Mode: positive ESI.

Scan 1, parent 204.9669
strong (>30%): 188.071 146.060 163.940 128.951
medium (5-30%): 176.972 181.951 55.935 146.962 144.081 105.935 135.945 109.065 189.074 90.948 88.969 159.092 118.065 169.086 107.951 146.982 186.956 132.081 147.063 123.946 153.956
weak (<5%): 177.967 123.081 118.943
Likely inorganic or metal-containing ion. Observed at 62 s.

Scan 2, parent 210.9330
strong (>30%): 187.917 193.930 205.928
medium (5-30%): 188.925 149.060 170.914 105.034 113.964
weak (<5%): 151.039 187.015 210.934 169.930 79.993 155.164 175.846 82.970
Likely inorganic or metal-containing ion. Observed at 62 s.

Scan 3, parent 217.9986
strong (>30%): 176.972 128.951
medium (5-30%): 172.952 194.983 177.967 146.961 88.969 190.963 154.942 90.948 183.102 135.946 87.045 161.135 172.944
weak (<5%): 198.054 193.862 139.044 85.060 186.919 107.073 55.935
Likely inorganic or metal-containing ion. Observed at 63 s.

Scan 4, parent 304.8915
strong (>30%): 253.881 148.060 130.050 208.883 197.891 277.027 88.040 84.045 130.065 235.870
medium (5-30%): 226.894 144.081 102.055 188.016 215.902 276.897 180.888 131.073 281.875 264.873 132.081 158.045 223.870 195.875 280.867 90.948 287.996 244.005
Likely inorganic or metal-containing ion. Observed at 63 s.

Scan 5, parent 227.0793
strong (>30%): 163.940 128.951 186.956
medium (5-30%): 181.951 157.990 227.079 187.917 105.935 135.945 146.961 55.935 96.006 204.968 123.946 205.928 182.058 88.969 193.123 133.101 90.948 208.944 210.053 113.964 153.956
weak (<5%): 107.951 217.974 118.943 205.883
Ion formula C11H12N2NaO2+; adduct and structure open. This ion alone may not settle the call. Much of the strong signal is not assigned to this ion. Observed at 64 s.

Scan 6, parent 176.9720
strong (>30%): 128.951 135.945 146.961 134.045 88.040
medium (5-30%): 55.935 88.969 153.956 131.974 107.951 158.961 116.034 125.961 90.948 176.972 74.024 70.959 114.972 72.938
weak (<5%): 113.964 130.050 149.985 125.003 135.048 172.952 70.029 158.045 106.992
Likely inorganic or metal-containing ion. Observed at 65 s.

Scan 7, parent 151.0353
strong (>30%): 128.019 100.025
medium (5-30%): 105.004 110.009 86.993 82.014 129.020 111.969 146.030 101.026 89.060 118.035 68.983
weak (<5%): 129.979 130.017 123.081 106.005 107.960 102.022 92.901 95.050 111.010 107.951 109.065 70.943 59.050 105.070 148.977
Reads as magnesium adduct ion (MgC5H7N2O2+). Observed at 65 s.

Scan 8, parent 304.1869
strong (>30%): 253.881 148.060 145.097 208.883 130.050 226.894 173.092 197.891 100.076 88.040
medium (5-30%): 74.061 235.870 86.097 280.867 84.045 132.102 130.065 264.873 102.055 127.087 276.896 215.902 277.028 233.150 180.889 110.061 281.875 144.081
Tentative composition C13H26N3O5+. Observed at 66 s.
Peak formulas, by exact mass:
74.061 C3H8NO+
84.045 C4H6NO+
86.097 C5H12N+
88.040 C3H6NO2+
100.076 C5H10NO+
102.055 C4H8NO2+
110.061 C6H8NO+
127.087 C6H11N2O+
130.050 C5H8NO3+
130.065 C9H8N+
132.102 C6H14NO2+
144.081 C10H10N+
145.097 C6H13N2O2+
148.060 C5H10NO4+
173.092 C7H13N2O3+
233.150 C10H21N2O4+

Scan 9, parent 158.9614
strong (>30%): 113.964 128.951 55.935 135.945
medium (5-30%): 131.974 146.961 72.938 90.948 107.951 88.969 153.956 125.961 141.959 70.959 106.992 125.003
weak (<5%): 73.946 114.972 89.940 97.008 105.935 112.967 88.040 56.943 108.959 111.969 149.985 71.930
Likely inorganic or metal-containing ion. Observed at 66 s.

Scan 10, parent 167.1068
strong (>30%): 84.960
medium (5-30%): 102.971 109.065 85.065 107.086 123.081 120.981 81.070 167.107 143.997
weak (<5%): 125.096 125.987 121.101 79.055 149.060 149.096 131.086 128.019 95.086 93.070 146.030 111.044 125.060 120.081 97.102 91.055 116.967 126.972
Likely formula C10H14O2 ([M+H]+, ion C10H15O2+). Much of the strong signal is not assigned to this ion. Observed at 67 s.

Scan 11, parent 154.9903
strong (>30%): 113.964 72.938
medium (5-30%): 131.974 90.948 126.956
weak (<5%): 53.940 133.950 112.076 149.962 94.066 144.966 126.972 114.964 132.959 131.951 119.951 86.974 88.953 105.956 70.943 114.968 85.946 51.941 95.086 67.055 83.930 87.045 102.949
Likely inorganic or metal-containing ion. Observed at 67 s.

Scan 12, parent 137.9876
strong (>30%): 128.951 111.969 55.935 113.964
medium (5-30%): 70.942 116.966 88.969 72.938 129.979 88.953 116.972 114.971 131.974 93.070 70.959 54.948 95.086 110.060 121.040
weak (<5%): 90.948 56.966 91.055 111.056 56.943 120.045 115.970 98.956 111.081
Likely inorganic or metal-containing ion. Observed at 69 s.

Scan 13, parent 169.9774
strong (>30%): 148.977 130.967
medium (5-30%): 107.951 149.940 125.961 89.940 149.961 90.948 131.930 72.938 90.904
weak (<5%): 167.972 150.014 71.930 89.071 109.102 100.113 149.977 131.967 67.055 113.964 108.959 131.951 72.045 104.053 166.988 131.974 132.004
Likely inorganic or metal-containing ion. Observed at 70 s.

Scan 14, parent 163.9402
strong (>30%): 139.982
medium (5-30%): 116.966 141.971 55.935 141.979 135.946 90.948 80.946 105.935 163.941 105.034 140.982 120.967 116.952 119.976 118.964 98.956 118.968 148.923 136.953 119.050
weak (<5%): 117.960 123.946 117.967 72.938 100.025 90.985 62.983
Likely inorganic or metal-containing ion. Observed at 70 s.

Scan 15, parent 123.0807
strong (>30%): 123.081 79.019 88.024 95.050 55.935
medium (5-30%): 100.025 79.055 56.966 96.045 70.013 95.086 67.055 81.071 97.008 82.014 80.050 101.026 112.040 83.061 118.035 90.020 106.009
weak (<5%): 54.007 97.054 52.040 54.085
Likely formula C8H10O ([M+H]+, ion C8H11O+). Observed at 71 s.

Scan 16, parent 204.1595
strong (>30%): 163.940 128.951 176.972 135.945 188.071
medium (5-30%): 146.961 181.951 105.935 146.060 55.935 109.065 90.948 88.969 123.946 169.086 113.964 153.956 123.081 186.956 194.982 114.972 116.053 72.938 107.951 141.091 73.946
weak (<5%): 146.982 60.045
Tentative composition C10H22NO3+. This scan alone may not settle the call. Much of the strong signal is not assigned to this ion. Observed at 71 s.

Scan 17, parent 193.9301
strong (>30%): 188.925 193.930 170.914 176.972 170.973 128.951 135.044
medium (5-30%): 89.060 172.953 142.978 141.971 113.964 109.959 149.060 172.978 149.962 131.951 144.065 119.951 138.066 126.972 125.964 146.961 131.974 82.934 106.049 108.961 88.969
Likely inorganic or metal-containing ion. Observed at 72 s.

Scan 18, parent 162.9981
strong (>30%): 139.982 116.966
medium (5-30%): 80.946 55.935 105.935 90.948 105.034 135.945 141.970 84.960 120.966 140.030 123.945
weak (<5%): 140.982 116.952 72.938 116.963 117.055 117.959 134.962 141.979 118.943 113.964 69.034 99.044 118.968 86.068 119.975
Likely inorganic or metal-containing ion. Observed at 73 s.

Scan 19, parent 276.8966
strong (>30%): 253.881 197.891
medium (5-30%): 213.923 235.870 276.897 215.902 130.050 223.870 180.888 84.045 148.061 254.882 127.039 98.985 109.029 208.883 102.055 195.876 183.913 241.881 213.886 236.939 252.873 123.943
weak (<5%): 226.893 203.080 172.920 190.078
Likely inorganic or metal-containing ion. Observed at 74 s.

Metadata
Species: Homo sapiens
Instrument: Q Exactive
Study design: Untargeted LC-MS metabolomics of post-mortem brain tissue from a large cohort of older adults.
Sample metadata: material: brain tissue
Study: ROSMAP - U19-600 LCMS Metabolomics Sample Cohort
Keywords: brain
Repository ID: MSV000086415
